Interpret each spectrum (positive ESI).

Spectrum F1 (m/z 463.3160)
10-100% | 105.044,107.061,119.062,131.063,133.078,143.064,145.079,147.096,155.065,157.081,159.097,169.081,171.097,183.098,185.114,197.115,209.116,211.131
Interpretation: By mass alone: 107.061 C6H7N2+, 105.044 C6H5N2+. No confident formula. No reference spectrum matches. Elutes at 290 s.

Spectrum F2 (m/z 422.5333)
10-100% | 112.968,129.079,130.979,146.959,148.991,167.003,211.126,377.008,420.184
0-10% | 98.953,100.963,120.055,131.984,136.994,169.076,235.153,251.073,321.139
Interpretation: Reads as inorganic or metal-containing ion. (p = 0.80). Elutes at 310 s.

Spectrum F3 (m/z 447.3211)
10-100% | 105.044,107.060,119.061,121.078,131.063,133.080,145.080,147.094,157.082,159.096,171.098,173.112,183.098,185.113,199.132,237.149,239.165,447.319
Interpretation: By mass alone: 107.060 C6H7N2+, 105.044 C6H5N2+. No confident formula. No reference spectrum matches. Elutes at 322 s.

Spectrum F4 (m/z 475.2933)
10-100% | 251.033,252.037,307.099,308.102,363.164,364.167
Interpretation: Ion formula probably C26H35N8O+. Another ion of the same compound would help confirm this. Much of the strong signal is not assigned to this ion. Elutes at 341 s.

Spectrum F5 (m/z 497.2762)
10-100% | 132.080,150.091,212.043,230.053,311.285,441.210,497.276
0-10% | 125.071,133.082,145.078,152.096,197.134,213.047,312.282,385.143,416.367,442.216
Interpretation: Ion formula probably C26H34N8NaO+. A better scan would help confirm this. Elutes at 342 s.

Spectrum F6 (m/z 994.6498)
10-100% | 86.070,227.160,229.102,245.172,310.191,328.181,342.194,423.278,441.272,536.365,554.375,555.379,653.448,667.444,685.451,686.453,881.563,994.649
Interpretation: No confident formula. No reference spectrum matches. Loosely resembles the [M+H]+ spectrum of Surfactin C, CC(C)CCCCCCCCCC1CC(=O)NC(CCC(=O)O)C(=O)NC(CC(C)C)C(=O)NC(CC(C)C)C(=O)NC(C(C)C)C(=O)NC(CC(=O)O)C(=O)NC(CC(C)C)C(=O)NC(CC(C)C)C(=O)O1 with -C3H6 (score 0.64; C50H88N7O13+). Elutes at 349 s.

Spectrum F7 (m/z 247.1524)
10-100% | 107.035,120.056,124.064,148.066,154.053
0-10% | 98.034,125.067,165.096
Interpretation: No confident formula. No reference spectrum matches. Elutes at 384 s.

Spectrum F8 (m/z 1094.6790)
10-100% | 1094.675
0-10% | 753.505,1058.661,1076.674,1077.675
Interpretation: Ion formula probably C58H92N7O13+. A better scan would help confirm this. Elutes at 389 s.

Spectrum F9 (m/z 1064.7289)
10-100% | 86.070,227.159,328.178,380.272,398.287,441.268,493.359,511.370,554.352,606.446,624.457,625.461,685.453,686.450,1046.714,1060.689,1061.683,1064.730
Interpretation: Precursor loses H2O to 1046.714. No confident formula. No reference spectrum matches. Elutes at 395 s.

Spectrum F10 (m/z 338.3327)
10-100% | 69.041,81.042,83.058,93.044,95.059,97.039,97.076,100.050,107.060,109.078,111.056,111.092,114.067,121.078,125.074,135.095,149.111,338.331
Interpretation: By mass alone: 111.056 C5H7N2O+, 97.076 C5H9N2+. No confident formula. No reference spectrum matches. Elutes at 406 s.

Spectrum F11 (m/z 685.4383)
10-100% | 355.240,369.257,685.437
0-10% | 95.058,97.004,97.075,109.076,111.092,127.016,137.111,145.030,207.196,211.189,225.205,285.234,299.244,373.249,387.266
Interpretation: Ion formula C42H63NaO4P+; adduct and structure open. Another ion of the same compound would help confirm this. Elutes at 417 s.

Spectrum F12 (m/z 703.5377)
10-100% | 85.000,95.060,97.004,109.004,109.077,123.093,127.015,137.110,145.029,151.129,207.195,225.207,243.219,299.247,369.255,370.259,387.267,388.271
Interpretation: No confident formula. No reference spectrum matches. Elutes at 431 s.

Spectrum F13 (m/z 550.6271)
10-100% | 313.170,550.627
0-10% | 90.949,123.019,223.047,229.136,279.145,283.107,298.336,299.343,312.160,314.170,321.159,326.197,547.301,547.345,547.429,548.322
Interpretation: Reads as inorganic or metal-containing ion. A better scan would help confirm this. (p = 0.78). Elutes at 445 s.

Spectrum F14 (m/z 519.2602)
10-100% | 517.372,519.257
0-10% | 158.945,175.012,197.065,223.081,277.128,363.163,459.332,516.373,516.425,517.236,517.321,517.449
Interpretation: Ion formula probably C27H34F3N4O3+. A better scan would help confirm this. Elutes at 469 s.

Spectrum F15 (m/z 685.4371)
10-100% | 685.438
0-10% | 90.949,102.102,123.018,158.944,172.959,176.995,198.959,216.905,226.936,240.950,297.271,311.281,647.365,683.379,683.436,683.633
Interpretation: Ion formula C42H63NaO4P+; adduct and structure open. Another ion of the same compound would help confirm this. Elutes at 473 s.

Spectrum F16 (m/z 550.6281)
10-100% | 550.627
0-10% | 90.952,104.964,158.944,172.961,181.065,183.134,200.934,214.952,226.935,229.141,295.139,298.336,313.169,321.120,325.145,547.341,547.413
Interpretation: Reads as inorganic or metal-containing ion. A better scan would help confirm this. (p = 0.75). Elutes at 486 s.

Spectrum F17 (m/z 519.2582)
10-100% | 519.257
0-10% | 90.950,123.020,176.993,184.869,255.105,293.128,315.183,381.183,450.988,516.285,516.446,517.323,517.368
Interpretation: Ion formula probably C27H34F3N4O3+. A better scan would help confirm this. Elutes at 490 s.

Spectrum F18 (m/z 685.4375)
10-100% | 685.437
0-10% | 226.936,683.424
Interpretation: Ion formula C42H63NaO4P+; adduct and structure open. Another ion of the same compound would help confirm this. Elutes at 494 s.

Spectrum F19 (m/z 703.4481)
10-100% | 90.951,158.944,226.934,439.195,495.264,496.264,551.327,552.328,607.390,663.454 [C42H64O4P+],701.410
0-10% | 200.938,240.949,267.111,440.212,564.464,608.387,703.438 [C42H65NaO5P+ precursor]
Interpretation: Ion formula probably C42H65NaO5P+. (p = 0.87). Elutes at 511 s.

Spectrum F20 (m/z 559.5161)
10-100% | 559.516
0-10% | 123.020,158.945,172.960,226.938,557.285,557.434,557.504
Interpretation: Reads as inorganic or metal-containing ion. A better scan would help confirm this. (p = 0.78). Elutes at 516 s.

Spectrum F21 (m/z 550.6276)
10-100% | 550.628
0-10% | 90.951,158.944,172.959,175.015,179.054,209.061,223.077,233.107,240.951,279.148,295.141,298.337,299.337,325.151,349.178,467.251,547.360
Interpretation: Reads as inorganic or metal-containing ion. A better scan would help confirm this. (p = 0.78). Elutes at 519 s.

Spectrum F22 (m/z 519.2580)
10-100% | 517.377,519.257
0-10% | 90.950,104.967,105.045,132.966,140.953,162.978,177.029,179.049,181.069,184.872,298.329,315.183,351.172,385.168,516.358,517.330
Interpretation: Ion formula probably C27H34F3N4O3+. A better scan would help confirm this. Elutes at 531 s.

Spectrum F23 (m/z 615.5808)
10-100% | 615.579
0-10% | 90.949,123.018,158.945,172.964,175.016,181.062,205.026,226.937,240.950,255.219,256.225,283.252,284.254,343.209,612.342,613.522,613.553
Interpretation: Reads as inorganic or metal-containing ion. (p = 0.80). Elutes at 534 s.

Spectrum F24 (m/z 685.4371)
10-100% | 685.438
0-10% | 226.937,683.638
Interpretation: Ion formula probably C42H63NaO4P+. Another ion of the same compound would help confirm this. Elutes at 536 s.

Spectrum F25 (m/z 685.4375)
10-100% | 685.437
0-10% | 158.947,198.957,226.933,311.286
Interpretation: Ion formula probably C42H63NaO4P+. Another ion of the same compound would help confirm this. Elutes at 538 s.

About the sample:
Species named by the depositors: Skin microbe isolates
MS platform: impact HD
Study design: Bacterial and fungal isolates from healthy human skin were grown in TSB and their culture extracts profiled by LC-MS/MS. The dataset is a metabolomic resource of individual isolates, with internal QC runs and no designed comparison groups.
Material: culture extract of skin isolate
Medium: TSB
Setting: human skin isolate
Extract: SPE HLB, 100% MeOH elution
Title: Human Skin Microbiome Isolates
